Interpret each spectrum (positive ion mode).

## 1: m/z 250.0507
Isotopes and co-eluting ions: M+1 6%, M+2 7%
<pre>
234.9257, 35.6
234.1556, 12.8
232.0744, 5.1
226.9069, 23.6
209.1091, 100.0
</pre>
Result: Likely inorganic or metal-containing ion. A better scan would help confirm this. Estimated probability 0.78. RT 242 s. Collision energy 35.

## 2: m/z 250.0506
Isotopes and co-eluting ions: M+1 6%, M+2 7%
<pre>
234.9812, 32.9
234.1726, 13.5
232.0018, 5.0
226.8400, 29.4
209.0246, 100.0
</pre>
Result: Likely inorganic or metal-containing ion. A better scan would help confirm this. Estimated probability 0.78. RT 244 s. Collision energy 35.

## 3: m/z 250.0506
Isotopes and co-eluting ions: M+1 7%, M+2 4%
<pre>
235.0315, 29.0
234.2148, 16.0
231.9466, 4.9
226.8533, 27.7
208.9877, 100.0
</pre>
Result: Likely inorganic or metal-containing ion. A better scan would help confirm this. Estimated probability 0.78. RT 257 s. Collision energy 35.

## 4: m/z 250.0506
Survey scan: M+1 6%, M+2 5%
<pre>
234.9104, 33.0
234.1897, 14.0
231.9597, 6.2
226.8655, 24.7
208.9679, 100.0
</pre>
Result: Likely inorganic or metal-containing ion. A better scan would help confirm this. Estimated probability 0.78. RT 247 s. Collision energy 35.

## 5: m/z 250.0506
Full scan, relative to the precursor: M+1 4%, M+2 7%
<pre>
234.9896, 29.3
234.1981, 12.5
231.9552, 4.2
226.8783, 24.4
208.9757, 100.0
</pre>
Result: Likely inorganic or metal-containing ion. Estimated probability 0.80. RT 259 s. Collision energy 35.

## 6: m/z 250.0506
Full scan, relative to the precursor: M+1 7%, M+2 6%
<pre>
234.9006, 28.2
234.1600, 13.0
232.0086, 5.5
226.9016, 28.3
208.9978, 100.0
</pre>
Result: Likely inorganic or metal-containing ion. A better scan would help confirm this. Estimated probability 0.78. RT 249 s. Collision energy 35.

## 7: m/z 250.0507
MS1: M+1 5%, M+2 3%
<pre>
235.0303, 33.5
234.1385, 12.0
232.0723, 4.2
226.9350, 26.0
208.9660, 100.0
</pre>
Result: Likely inorganic or metal-containing ion. A better scan would help confirm this. Estimated probability 0.78. RT 252 s. Collision energy 35.

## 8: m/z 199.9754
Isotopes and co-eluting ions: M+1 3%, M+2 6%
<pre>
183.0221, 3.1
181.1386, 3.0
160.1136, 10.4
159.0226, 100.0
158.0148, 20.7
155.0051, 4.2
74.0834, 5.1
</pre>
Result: Likely inorganic or metal-containing ion. A better scan would help confirm this. Estimated probability 0.78. RT 259 s. Collision energy 35.

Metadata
Listed for the study as a whole: Physcomitrium patens, blank sample
Acquired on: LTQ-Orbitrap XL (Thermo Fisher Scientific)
Sample metadata: organism: Physcomitrium patens; strain: Gransden; tissue: gametophore; treatment: 18O treatment
Data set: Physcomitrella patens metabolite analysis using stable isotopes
